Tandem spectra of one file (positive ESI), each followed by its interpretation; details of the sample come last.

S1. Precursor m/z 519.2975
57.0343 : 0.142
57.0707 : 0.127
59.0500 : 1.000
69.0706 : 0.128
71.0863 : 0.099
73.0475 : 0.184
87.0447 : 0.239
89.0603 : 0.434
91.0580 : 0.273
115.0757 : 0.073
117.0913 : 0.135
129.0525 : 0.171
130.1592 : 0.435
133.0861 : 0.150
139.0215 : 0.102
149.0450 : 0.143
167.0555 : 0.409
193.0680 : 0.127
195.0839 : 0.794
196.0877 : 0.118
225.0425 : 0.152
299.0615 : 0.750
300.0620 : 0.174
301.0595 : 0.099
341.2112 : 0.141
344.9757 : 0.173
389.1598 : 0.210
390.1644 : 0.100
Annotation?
Small ions: 149.0450 C5H9O5+, 130.1592 C8H20N+, 117.0913 C6H13O2+, 115.0757 C6H11O2+, 89.0603 C4H9O2+, 87.0447 C4H7O2+, 71.0863 C5H11+, 69.0706 C5H9+, 59.0500 C3H7O+, 57.0707 C4H9+, 57.0343 C3H5O+. No confident formula. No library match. Retention time: 45.6 min.

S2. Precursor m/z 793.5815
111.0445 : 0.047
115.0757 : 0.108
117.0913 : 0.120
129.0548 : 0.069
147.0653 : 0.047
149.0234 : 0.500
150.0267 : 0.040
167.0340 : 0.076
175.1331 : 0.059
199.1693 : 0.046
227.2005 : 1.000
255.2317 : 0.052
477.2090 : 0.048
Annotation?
Small ions: 129.0548 C6H9O3+, 117.0913 C6H13O2+, 115.0757 C6H11O2+. No confident formula. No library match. Retention time: 45.7 min.

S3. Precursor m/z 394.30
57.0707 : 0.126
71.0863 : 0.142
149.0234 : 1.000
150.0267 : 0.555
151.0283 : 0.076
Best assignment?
Small ions: 71.0863 C5H11+, 57.0707 C4H9+. No confident formula. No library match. Retention time: 45.7 min.

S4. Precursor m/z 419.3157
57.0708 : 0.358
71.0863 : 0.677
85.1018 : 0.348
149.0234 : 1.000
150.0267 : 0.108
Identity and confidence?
Small ions: 85.1018 C6H13+, 71.0863 C5H11+. No confident formula. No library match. Retention time: 45.7 min.

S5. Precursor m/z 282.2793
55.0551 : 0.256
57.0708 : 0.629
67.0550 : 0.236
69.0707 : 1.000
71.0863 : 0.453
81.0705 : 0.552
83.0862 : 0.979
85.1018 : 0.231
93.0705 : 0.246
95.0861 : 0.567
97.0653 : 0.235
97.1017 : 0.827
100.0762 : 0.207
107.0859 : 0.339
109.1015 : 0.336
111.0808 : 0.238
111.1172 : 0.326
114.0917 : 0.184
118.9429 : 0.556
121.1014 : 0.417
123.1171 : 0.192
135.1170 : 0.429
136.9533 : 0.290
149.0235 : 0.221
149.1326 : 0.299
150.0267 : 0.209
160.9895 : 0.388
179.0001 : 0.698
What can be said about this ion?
Small ions: 123.1171 C9H15+, 114.0917 C6H12NO+, 111.1172 C8H15+, 111.0808 C7H11O+, 109.1015 C8H13+, 100.0762 C5H10NO+, 97.1017 C7H13+, 97.0653 C6H9O+, 95.0861 C7H11+, 85.1018 C6H13+, 83.0862 C6H11+, 81.0705 C6H9+, 71.0863 C5H11+, 69.0707 C5H9+, 67.0550 C5H7+. No confident formula. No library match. Retention time: 45.7 min.

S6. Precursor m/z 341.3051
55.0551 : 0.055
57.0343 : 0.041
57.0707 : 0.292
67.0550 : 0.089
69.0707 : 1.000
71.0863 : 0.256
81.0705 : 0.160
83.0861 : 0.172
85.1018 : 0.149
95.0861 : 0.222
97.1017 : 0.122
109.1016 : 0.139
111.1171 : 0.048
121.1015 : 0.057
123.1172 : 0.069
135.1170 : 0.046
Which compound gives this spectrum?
Small ions: 123.1172 C9H15+, 121.1015 C9H13+, 109.1016 C8H13+, 97.1017 C7H13+, 95.0861 C7H11+, 85.1018 C6H13+, 83.0861 C6H11+, 81.0705 C6H9+, 71.0863 C5H11+, 69.0707 C5H9+, 67.0550 C5H7+. No confident formula. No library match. Retention time: 45.7 min.

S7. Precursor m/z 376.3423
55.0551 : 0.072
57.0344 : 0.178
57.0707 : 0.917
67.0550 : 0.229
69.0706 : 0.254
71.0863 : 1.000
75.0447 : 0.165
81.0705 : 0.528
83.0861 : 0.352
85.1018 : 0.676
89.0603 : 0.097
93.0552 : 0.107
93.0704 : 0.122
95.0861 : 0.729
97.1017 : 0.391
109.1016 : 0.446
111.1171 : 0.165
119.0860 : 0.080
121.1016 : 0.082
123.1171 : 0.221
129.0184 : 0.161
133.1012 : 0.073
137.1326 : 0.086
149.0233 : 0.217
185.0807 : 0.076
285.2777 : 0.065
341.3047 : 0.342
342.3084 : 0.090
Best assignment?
Small ions: 137.1326 C10H17+, 123.1171 C9H15+, 121.1016 C9H13+, 119.0860 C9H11+, 111.1171 C8H15+, 109.1016 C8H13+, 97.1017 C7H13+, 95.0861 C7H11+, 93.0704 C7H9+, 93.0552 C3H9O3+, 89.0603 C4H9O2+, 85.1018 C6H13+, 83.0861 C6H11+, 81.0705 C6H9+, 75.0447 C3H7O2+, 71.0863 C5H11+, 69.0706 C5H9+, 67.0550 C5H7+. No confident formula. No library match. Retention time: 45.7 min.

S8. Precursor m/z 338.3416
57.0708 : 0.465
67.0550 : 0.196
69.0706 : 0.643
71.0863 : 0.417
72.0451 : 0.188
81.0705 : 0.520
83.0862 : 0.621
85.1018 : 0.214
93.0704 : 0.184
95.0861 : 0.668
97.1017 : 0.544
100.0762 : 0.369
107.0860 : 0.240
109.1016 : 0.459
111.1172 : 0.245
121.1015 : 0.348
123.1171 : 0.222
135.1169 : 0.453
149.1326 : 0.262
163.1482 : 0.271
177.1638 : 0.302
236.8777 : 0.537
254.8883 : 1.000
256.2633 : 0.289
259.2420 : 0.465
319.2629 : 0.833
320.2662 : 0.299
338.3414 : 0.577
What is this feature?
Small ions: 135.1169 C10H15+, 123.1171 C9H15+, 121.1015 C9H13+, 111.1172 C8H15+, 109.1016 C8H13+, 107.0860 C8H11+, 100.0762 C5H10NO+, 97.1017 C7H13+, 95.0861 C7H11+, 93.0704 C7H9+, 85.1018 C6H13+, 83.0862 C6H11+, 81.0705 C6H9+, 72.0451 C3H6NO+, 71.0863 C5H11+, 69.0706 C5H9+, 67.0550 C5H7+. No confident formula. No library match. Retention time: 45.7 min.

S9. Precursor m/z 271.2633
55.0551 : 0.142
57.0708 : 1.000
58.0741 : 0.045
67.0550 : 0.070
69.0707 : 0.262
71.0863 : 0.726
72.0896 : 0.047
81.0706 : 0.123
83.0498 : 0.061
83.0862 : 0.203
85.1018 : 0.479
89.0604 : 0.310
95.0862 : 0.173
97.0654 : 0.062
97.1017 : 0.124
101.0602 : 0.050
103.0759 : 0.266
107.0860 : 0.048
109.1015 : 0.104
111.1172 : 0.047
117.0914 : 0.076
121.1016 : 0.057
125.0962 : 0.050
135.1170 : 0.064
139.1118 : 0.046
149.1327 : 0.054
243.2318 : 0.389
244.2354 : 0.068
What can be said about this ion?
Small ions: 117.0914 C6H13O2+, 103.0759 C5H11O2+, 101.0602 C5H9O2+, 97.1017 C7H13+, 89.0604 C4H9O2+, 85.1018 C6H13+, 83.0862 C6H11+, 71.0863 C5H11+, 69.0707 C5H9+, 67.0550 C5H7+. No confident formula. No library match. Retention time: 45.7 min.

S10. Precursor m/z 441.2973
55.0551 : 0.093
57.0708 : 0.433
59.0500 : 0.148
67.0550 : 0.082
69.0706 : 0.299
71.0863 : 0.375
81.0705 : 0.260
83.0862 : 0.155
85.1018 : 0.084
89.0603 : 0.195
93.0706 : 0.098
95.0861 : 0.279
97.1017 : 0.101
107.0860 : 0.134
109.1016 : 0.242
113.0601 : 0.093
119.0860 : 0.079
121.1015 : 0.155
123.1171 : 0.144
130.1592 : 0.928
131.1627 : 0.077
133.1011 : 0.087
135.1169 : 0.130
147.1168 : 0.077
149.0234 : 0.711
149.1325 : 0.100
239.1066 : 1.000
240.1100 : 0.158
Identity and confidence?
Small ions: 135.1169 C10H15+, 130.1592 C8H20N+, 123.1171 C9H15+, 121.1015 C9H13+, 119.0860 C9H11+, 113.0601 C6H9O2+, 109.1016 C8H13+, 107.0860 C8H11+, 97.1017 C7H13+, 95.0861 C7H11+, 93.0706 C7H9+, 89.0603 C4H9O2+, 85.1018 C6H13+, 83.0862 C6H11+, 81.0705 C6H9+, 71.0863 C5H11+, 69.0706 C5H9+, 67.0550 C5H7+, 59.0500 C3H7O+. No confident formula. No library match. Retention time: 45.8 min.

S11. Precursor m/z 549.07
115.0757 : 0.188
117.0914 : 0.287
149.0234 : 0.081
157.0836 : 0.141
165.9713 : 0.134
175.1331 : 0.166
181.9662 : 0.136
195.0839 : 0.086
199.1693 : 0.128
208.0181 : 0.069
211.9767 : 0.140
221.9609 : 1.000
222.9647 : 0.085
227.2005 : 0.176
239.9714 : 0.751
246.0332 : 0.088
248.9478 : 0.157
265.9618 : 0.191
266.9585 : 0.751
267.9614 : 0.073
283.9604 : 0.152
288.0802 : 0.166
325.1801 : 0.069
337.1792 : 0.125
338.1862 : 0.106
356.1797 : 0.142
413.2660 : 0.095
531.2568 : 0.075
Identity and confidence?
Small ions: 117.0914 C6H13O2+, 115.0757 C6H11O2+. No confident formula. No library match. Retention time: 45.8 min.

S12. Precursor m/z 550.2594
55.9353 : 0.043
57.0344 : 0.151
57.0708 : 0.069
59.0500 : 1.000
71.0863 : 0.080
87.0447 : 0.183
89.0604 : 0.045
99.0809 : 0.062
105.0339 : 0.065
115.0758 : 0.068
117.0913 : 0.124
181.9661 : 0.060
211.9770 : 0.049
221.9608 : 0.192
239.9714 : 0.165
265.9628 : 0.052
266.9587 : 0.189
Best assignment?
Small ions: 117.0913 C6H13O2+, 115.0758 C6H11O2+, 99.0809 C6H11O+, 87.0447 C4H7O2+, 71.0863 C5H11+, 59.0500 C3H7O+. No confident formula. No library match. Retention time: 45.8 min.

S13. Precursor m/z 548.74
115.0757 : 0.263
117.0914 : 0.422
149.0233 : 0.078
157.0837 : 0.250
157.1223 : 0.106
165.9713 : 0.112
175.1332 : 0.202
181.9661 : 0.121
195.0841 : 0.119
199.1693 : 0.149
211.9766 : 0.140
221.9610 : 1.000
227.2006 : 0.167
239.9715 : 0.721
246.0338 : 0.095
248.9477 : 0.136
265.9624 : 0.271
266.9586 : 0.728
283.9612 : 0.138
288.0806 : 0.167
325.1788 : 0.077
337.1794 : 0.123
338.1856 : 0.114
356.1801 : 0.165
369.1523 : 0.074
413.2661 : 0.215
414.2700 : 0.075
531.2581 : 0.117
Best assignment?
Small ions: 117.0914 C6H13O2+, 115.0757 C6H11O2+. No confident formula. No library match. Retention time: 45.8 min.

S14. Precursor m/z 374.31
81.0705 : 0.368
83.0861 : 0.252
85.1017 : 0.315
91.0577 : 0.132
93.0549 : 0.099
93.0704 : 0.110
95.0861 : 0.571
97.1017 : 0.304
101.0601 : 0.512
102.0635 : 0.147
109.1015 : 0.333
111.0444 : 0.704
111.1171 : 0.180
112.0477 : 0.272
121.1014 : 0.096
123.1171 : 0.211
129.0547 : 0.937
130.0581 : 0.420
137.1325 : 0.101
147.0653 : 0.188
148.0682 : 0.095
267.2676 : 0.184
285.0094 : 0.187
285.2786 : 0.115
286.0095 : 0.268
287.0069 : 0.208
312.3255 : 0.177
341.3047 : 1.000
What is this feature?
Small ions: 137.1325 C10H17+, 123.1171 C9H15+, 121.1014 C9H13+, 111.1171 C8H15+, 111.0444 C6H7O2+, 109.1015 C8H13+, 101.0601 C5H9O2+, 97.1017 C7H13+, 95.0861 C7H11+, 93.0704 C7H9+, 93.0549 C3H9O3+, 85.1017 C6H13+, 83.0861 C6H11+, 81.0705 C6H9+. No confident formula. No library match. Retention time: 45.8 min.

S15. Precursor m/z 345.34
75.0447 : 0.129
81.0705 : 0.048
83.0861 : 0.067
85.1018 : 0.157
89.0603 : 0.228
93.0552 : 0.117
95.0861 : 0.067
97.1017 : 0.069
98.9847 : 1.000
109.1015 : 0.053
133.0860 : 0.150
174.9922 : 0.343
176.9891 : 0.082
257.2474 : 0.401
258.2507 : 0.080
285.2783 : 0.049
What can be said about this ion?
Small ions: 109.1015 C8H13+, 97.1017 C7H13+, 95.0861 C7H11+, 93.0552 C3H9O3+, 89.0603 C4H9O2+, 85.1018 C6H13+, 83.0861 C6H11+, 75.0447 C3H7O2+. No confident formula. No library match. Retention time: 45.8 min.

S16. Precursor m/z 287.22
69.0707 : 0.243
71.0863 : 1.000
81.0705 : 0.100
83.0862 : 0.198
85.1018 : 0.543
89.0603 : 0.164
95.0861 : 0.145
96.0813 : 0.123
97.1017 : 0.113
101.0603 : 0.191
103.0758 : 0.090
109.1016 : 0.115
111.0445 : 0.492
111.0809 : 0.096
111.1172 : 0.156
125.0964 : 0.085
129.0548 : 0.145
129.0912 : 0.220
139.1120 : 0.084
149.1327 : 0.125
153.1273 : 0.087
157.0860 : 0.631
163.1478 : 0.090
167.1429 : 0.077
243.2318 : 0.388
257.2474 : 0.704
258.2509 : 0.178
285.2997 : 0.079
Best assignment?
Small ions: 139.1120 C9H15O+, 129.0912 C7H13O2+, 129.0548 C6H9O3+, 96.0813 C6H10N+, 85.1018 C6H13+, 83.0862 C6H11+, 81.0705 C6H9+, 71.0863 C5H11+, 69.0707 C5H9+. No confident formula. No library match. Retention time: 45.8 min.

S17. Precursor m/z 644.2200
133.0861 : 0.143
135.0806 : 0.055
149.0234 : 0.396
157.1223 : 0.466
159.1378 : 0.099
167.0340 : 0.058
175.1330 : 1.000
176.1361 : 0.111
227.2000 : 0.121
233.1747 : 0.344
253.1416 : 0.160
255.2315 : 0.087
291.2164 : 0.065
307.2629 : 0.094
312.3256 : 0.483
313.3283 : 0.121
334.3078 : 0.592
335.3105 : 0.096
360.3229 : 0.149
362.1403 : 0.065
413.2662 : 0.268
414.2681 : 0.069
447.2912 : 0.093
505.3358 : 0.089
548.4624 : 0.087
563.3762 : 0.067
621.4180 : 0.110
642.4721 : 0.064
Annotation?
Small ions: 135.0806 C9H11O+. No confident formula. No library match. Retention time: 45.8 min.

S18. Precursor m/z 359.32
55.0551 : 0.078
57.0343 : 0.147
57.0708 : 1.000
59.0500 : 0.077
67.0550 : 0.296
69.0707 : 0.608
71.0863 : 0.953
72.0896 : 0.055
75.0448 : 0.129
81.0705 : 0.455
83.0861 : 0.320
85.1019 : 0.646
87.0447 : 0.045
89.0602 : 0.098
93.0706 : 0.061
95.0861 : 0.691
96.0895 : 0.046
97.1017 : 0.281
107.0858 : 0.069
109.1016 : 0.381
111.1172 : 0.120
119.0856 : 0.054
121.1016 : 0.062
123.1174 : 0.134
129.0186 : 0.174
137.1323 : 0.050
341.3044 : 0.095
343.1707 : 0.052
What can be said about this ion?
Small ions: 123.1174 C9H15+, 121.1016 C9H13+, 119.0856 C9H11+, 111.1172 C8H15+, 109.1016 C8H13+, 107.0858 C8H11+, 97.1017 C7H13+, 95.0861 C7H11+, 93.0706 C7H9+, 89.0602 C4H9O2+, 85.1019 C6H13+, 83.0861 C6H11+, 81.0705 C6H9+, 75.0448 C3H7O2+, 71.0863 C5H11+, 69.0707 C5H9+, 67.0550 C5H7+, 57.0343 C3H5O+. No confident formula. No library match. Retention time: 45.9 min.

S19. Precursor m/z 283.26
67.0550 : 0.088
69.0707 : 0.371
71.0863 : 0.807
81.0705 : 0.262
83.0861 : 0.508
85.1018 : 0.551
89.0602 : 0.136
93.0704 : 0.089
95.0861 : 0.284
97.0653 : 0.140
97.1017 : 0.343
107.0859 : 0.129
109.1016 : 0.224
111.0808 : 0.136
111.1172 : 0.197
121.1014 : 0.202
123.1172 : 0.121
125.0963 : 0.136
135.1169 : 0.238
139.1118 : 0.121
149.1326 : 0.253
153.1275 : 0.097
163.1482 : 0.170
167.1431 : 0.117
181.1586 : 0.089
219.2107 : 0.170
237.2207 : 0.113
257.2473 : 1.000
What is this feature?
Small ions: 83.0861 C6H11+, 81.0705 C6H9+, 71.0863 C5H11+, 69.0707 C5H9+, 67.0550 C5H7+. No confident formula. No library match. Retention time: 45.9 min.

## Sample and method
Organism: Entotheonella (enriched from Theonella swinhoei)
Instrument: Q Exactive
Preparation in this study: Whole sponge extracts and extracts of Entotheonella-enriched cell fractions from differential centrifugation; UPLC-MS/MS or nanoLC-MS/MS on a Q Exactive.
Study design: Extracts of the marine sponge Theonella swinhoei (yellow chemotype) were compared with extracts of Entotheonella-enriched cell fractions obtained by differential centrifugation. The aim was to show which sponge natural products are associated with the Entotheonella symbiont.
Data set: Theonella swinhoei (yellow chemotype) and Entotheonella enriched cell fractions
